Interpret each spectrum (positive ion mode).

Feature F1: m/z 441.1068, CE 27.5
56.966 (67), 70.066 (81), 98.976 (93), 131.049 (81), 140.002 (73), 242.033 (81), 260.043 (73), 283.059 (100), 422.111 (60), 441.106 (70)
No formula scored well. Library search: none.

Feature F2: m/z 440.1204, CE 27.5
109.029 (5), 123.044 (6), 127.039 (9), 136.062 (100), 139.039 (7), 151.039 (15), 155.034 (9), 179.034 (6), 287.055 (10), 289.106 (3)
Low-mass fragments fit 139.039 C7H7O3+, 136.062 C5H6N5+, 127.039 C6H7O3+, 123.044 C7H7O2+, 109.029 C6H5O2+. Commonly read as 136.062 (protonated adenine), though other structures fit. Formula candidates: C20H18N5O7+, score 0.27. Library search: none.

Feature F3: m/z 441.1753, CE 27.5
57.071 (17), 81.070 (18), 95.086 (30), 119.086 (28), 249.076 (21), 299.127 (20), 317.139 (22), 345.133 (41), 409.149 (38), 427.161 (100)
Ion C21H29O10+, likely [M+H]+ of C21H28O10; structure open.
Annotated peaks: m/z 57.071 C4H9+ | m/z 81.070 C6H9+ | m/z 95.086 C7H11+ | m/z 119.086 C9H11+ | m/z 249.076 C13H13O5+ | m/z 299.127 C18H19O4+ | m/z 317.139 C18H21O5+ | m/z 345.133 C19H21O6+ | m/z 409.149 C20H25O9+ | m/z 427.161 C20H27O10+
Candidates for C21H28O10 [M+H]+, with the chance of each: COC1OC(=O)C(O)C12C(C(C)(C)C)C(O)C1OC(=O)C3C4C(C)C(=O)OC4C(O)C132: 21% | COC1OC(=O)C(O)C12C(C(C)(C)C)CC1OC(=O)C3C4(O)C(C)C(=O)OC4C(O)C132: 15% | Picrodendrin A, COC(CO)=C1CC2(OC1=O)C1OC1C1(O)C3C(=O)OC(C(OC)C21C)C3(O)C(C)C: 5% | none of these: 59%

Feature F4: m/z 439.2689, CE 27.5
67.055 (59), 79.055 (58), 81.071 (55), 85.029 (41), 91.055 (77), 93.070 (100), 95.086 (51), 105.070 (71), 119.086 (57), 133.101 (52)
Ion C24H39O7+, likely [M+H]+ of C24H38O7; structure open.
Annotated peaks: m/z 67.055 C5H7+ | m/z 79.055 C6H7+ | m/z 81.071 C6H9+ | m/z 85.029 C4H5O2+ | m/z 91.055 C7H7+ | m/z 93.070 C7H9+ | m/z 95.086 C7H11+ | m/z 105.070 C8H9+ | m/z 119.086 C9H11+ | m/z 133.101 C10H13+

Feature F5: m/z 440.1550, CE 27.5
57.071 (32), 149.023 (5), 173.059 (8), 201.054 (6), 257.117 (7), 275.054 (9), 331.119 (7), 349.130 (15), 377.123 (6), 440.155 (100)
Ion formula probably C20H26NO10+.
Annotated peaks: m/z 57.071 C4H9+ | m/z 149.023 C8H5O3+ | m/z 173.059 C11H9O2+ | m/z 201.054 C12H9O3+ | m/z 257.117 C16H17O3+ | m/z 275.054 C14H11O6+ | m/z 377.123 C19H21O8+ | m/z 440.155 C20H26NO10+ (precursor)

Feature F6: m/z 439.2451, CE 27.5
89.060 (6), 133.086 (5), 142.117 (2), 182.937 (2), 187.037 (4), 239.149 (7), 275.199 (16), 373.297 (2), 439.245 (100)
Ion C25H36NaO5+, likely [M+Na]+ of C25H36O5; structure open.
Annotated peaks: m/z 187.037 C9H8NaO3+ | m/z 275.199 C16H28NaO2+ | m/z 439.245 C25H36NaO5+ (precursor)

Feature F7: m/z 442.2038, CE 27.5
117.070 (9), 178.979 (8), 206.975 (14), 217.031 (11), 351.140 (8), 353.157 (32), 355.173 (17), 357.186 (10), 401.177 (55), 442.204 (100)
Precursor loses C3H9NO2 to 351.140. Low-mass fragments fit 117.070 C9H9+. No formula scored well. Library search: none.

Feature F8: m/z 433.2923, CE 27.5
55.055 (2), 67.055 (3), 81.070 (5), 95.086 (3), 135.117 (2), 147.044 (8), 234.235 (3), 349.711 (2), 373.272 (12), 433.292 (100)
Ion formula probably C24H42NaO5+.
Annotated peaks: m/z 55.055 C4H7+ | m/z 67.055 C5H7+ | m/z 81.070 C6H9+ | m/z 95.086 C7H11+ | m/z 135.117 C10H15+ | m/z 147.044 C9H7O2+ | m/z 373.272 C22H38NaO3+ | m/z 433.292 C24H42NaO5+ (precursor)

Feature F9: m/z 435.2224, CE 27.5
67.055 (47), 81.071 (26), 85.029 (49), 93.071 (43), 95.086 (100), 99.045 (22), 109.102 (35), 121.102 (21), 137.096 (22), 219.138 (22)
Ion C20H35O10+, likely [M+H]+ of C20H34O10; structure open.
Annotated peaks: m/z 67.055 C5H7+ | m/z 81.071 C6H9+ | m/z 85.029 C4H5O2+ | m/z 93.071 C7H9+ | m/z 95.086 C7H11+ | m/z 99.045 C5H7O2+ | m/z 109.102 C8H13+ | m/z 121.102 C9H13+ | m/z 137.096 C9H13O+ | m/z 219.138 C14H19O2+

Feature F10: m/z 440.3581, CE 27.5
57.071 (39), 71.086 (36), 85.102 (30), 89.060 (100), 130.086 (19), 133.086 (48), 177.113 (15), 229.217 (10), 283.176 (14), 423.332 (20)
[M+NH4]+ of C22H46O7; a weak lead is CCCCCCCCCCOCCOCCOCCOCCOCCOCCO or something close to it. Class: Organooxygen compounds.
Annotated peaks: m/z 57.071 C4H9+ | m/z 71.086 C5H11+ | m/z 85.102 C6H13+ | m/z 89.060 C4H9O2+ | m/z 133.086 C6H13O3+ | m/z 177.113 C8H17O4+ | m/z 229.217 C14H29O2+ | m/z 283.176 C12H27O7+ | m/z 423.332 C22H47O7+
Candidates for C22H46O7 [M+NH4]+, with the chance of each: CCCCCCCCCCOCCOCCOCCOCCOCCOCCO: 63% | CC(C)CCCCCCCOCCOCCOCCOCCOCCOCCO: 6% | none of these: 31%

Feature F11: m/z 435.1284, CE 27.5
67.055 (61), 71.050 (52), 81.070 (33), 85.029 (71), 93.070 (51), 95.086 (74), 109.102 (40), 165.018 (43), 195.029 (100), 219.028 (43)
[M+H]+ of C21H22O10; probably Hemiphloin, O=C1CC(c2ccc(O)cc2)Oc2cc(O)c(C3OC(CO)C(O)C(O)C3O)c(O)c21 or a near isomer.
Annotated peaks: m/z 67.055 C5H7+ | m/z 71.050 C4H7O+ | m/z 81.070 C6H9+ | m/z 85.029 C4H5O2+ | m/z 93.070 C7H9+ | m/z 95.086 C7H11+ | m/z 109.102 C8H13+ | m/z 165.018 C8H5O4+ | m/z 195.029 C9H7O5+ | m/z 219.028 C11H7O5+

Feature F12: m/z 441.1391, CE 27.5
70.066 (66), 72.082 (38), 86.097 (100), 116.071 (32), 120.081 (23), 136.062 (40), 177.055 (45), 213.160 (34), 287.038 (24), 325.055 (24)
Low-mass fragments fit 136.062 C5H6N5+, 120.081 C8H10N+, 116.071 C5H10NO2+, 86.097 C5H12N+. Commonly read as 136.062 (protonated adenine), 120.081 (phenylalanine immonium), 86.097 (leucine or isoleucine immonium), though other structures fit. No formula scored well. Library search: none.

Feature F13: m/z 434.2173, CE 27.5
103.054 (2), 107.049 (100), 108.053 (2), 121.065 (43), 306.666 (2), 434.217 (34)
Ion formula probably C23H32NO7+.
Annotated peaks: m/z 107.049 C7H7O+ | m/z 121.065 C8H9O+ | m/z 434.217 C23H32NO7+ (precursor)

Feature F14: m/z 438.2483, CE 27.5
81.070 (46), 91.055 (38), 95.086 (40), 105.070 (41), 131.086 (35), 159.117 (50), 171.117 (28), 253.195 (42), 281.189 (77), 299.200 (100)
Ion C23H36NO7+, likely [M+NH4]+ of C23H32O7; structure open.
Annotated peaks: m/z 81.070 C6H9+ | m/z 91.055 C7H7+ | m/z 95.086 C7H11+ | m/z 105.070 C8H9+ | m/z 131.086 C10H11+ | m/z 159.117 C12H15+ | m/z 171.117 C13H15+ | m/z 253.195 C19H25+

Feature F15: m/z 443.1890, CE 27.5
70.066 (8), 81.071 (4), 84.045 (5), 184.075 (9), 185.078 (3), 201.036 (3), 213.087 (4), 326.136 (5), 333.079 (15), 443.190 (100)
No formula scored well. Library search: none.

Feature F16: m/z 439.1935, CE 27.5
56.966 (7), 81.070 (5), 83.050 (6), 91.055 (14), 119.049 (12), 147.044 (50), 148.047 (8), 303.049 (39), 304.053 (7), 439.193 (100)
Low-mass fragments fit 91.055 C7H7+, 81.070 C6H9+. Commonly read as 91.055 (benzyl or tropylium), though other structures fit. No formula scored well. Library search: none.

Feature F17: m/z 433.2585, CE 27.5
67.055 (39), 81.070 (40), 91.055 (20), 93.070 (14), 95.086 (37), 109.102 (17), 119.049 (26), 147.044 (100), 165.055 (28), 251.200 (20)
Ion C25H37O6+, likely [M+H]+ of C25H36O6; structure open.
Annotated peaks: m/z 67.055 C5H7+ | m/z 81.070 C6H9+ | m/z 91.055 C7H7+ | m/z 93.070 C7H9+ | m/z 95.086 C7H11+ | m/z 109.102 C8H13+ | m/z 119.049 C8H7O+ | m/z 147.044 C9H7O2+ | m/z 165.055 C9H9O3+ | m/z 251.200 C16H27O2+

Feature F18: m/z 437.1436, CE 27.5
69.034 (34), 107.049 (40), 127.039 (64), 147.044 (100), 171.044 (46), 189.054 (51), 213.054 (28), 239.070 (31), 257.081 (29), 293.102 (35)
Ion C21H25O10+, likely [M+H]+ of C21H24O10; structure open.
Annotated peaks: m/z 69.034 C4H5O+ | m/z 107.049 C7H7O+ | m/z 127.039 C6H7O3+ | m/z 147.044 C9H7O2+ | m/z 171.044 C11H7O2+ | m/z 189.054 C11H9O3+ | m/z 213.054 C13H9O3+ | m/z 239.070 C15H11O3+ | m/z 257.081 C15H13O4+ | m/z 293.102 C15H17O6+

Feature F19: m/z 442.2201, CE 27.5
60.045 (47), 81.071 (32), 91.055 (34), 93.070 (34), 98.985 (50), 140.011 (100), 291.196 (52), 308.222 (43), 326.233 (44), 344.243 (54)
Ion C18H37NO9P+, likely [M+H]+ of C18H36NO9P; structure open.
Annotated peaks: m/z 60.045 C2H6NO+ | m/z 81.071 C6H9+ | m/z 91.055 C7H7+ | m/z 93.070 C7H9+ | m/z 98.985 H4O4P+ | m/z 140.011 C2H7NO4P+ | m/z 344.243 C18H34NO5+

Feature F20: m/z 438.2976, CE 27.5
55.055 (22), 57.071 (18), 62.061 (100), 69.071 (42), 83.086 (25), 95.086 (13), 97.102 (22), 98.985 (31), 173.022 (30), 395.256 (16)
Ion C21H45NO6P+, likely [M+H]+ of C21H44NO6P; structure open. Class: Glycerophospholipids.
Annotated peaks: m/z 55.055 C4H7+ | m/z 57.071 C4H9+ | m/z 62.061 C2H8NO+ | m/z 69.071 C5H9+ | m/z 83.086 C6H11+ | m/z 95.086 C7H11+ | m/z 97.102 C7H13+ | m/z 98.985 H4O4P+ | m/z 173.022 C3H10O6P+ | m/z 395.256 C19H40O6P+

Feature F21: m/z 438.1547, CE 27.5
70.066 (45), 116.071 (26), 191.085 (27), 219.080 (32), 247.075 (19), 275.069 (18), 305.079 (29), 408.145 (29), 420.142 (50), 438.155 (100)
Precursor loses CH2O to 408.145. Low-mass fragments fit 116.071 C5H10NO2+. No formula scored well. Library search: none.

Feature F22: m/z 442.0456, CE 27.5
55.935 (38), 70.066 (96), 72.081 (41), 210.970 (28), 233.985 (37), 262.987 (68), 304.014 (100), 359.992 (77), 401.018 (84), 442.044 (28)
No formula scored well. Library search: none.

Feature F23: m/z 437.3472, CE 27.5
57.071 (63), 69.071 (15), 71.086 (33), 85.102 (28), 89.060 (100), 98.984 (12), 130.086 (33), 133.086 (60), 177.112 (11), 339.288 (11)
[M+H]+ of C23H48O7; a weak lead is CCCCCCCCCCCOCCOCCOCCOCCOCCOCCO or something close to it. Class: Organooxygen compounds.
Annotated peaks: m/z 57.071 C4H9+ | m/z 69.071 C5H9+ | m/z 71.086 C5H11+ | m/z 85.102 C6H13+ | m/z 89.060 C4H9O2+ | m/z 133.086 C6H13O3+ | m/z 177.112 C8H17O4+
Candidates for C23H48O7 [M+H]+, with the chance of each: CCCCCCCCCCCOCCOCCOCCOCCOCCOCCO: 57% | none of these: 43%

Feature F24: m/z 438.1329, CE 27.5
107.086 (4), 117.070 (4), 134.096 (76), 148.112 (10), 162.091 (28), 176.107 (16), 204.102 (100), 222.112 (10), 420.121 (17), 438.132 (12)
Low-mass fragments fit 148.112 C10H14N+, 134.096 C9H12N+. Formula candidates: C27H20NO5+, score 0.51; C19H24N3O7S+, score 0.49. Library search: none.

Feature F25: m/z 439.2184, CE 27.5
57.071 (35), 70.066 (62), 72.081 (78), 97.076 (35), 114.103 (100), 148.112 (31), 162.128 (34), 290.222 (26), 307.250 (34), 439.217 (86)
Low-mass fragments fit 162.128 C11H16N+, 148.112 C10H14N+, 114.103 C5H12N3+, 97.076 C5H9N2+. No formula scored well. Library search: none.

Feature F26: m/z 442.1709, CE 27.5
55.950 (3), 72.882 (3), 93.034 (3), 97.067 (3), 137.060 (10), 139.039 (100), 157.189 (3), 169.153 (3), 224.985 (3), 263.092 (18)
Ion formula probably C20H28NO10+.
Annotated peaks: m/z 137.060 C8H9O2+ | m/z 139.039 C7H7O3+ | m/z 263.092 C14H15O5+

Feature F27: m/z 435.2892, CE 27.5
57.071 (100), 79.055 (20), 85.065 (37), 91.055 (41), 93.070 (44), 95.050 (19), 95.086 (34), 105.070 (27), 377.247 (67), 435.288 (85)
Ion formula probably C29H39O3+.
Annotated peaks: m/z 57.071 C4H9+ | m/z 79.055 C6H7+ | m/z 85.065 C5H9O+ | m/z 91.055 C7H7+ | m/z 93.070 C7H9+ | m/z 95.050 C6H7O+ | m/z 95.086 C7H11+ | m/z 105.070 C8H9+ | m/z 377.247 C26H33O2+ | m/z 435.288 C29H39O3+ (precursor)

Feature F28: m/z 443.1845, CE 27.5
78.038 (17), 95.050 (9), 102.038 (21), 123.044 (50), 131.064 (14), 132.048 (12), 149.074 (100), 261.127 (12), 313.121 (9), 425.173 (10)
Formula candidates: C20H31N2O7S+, score 0.74. Top candidate: [M+H]+ of C20H30N2O7S. Under C20H31N2O7S+: fragment formulas: 425.173 C20H29N2O6S+, 313.121 C14H21N2O4S+, 261.127 C11H21N2O3S+, 149.074 C5H13N2OS+, 132.048 C5H10NOS+, 131.064 C5H11N2S+, 123.044 C7H7O2+, 102.038 C4H8NS+, 95.050 C6H7O+, 78.038 C2H8NS+. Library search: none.

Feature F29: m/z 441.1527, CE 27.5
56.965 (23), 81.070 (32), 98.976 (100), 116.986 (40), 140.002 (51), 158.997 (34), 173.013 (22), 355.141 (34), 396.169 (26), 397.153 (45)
Low-mass fragments fit 81.070 C6H9+. No formula scored well. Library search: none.

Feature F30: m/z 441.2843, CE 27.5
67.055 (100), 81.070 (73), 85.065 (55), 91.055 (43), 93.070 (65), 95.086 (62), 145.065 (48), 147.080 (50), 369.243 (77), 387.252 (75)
Ion formula probably C24H41O7+.
Annotated peaks: m/z 67.055 C5H7+ | m/z 81.070 C6H9+ | m/z 85.065 C5H9O+ | m/z 91.055 C7H7+ | m/z 93.070 C7H9+ | m/z 95.086 C7H11+ | m/z 145.065 C10H9O+ | m/z 147.080 C10H11O+ | m/z 369.243 C24H33O3+ | m/z 387.252 C24H35O4+

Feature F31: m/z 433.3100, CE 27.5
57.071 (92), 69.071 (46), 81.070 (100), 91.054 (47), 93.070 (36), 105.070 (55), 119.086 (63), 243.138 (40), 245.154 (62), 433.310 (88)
Ion formula probably C30H41O2+.
Annotated peaks: m/z 57.071 C4H9+ | m/z 69.071 C5H9+ | m/z 81.070 C6H9+ | m/z 91.054 C7H7+ | m/z 93.070 C7H9+ | m/z 105.070 C8H9+ | m/z 119.086 C9H11+ | m/z 243.138 C16H19O2+ | m/z 245.154 C16H21O2+ | m/z 433.310 C30H41O2+ (precursor)

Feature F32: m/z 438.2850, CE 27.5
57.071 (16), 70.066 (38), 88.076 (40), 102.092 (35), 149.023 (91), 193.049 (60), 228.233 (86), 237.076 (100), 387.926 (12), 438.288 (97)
Ion formula probably C24H40NO6+.
Annotated peaks: m/z 57.071 C4H9+ | m/z 70.066 C4H8N+ | m/z 88.076 C4H10NO+ | m/z 102.092 C5H12NO+ | m/z 149.023 C8H5O3+ | m/z 193.049 C10H9O4+ | m/z 228.233 C14H30NO+ | m/z 237.076 C12H13O5+ | m/z 438.288 C24H40NO6+ (precursor)

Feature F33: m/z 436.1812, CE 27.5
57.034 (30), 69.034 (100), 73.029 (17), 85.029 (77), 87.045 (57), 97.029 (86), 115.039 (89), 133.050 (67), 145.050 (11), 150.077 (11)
[M+NH4]+ of C18H26O11; a weak lead is COc1ccc(OC2OC(COC3OCC(O)(CO)C3O)C(O)C(O)C2O)cc1 or something close to it. Class: Organooxygen compounds.
Annotated peaks: m/z 57.034 C3H5O+ | m/z 69.034 C4H5O+ | m/z 73.029 C3H5O2+ | m/z 85.029 C4H5O2+ | m/z 87.045 C4H7O2+ | m/z 97.029 C5H5O2+ | m/z 115.039 C5H7O3+ | m/z 133.050 C5H9O4+ | m/z 145.050 C6H9O4+ | m/z 150.077 C5H12NO4+
Candidates for C18H26O11 [M+NH4]+, with the chance of each: COc1ccc(OC2OC(COC3OCC(O)(CO)C3O)C(O)C(O)C2O)cc1: 30% | Orcinol 1-O-apiofuranosyl-(1->6)-glucopyranoside, Cc1cc(O)cc(OC2OC(COC3OCC(O)(CO)C3O)C(O)C(O)C2O)c1: 7% | none of these: 63%

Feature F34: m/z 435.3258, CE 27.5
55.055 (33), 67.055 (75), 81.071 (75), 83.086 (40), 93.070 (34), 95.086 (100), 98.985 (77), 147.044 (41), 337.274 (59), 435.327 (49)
Ion formula probably C30H43O2+.
Annotated peaks: m/z 55.055 C4H7+ | m/z 67.055 C5H7+ | m/z 81.071 C6H9+ | m/z 83.086 C6H11+ | m/z 93.070 C7H9+ | m/z 95.086 C7H11+ | m/z 147.044 C9H7O2+ | m/z 435.327 C30H43O2+ (precursor)

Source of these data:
Species named by the depositors: Ginkgo biloba
Instrument: Q Exactive
Title: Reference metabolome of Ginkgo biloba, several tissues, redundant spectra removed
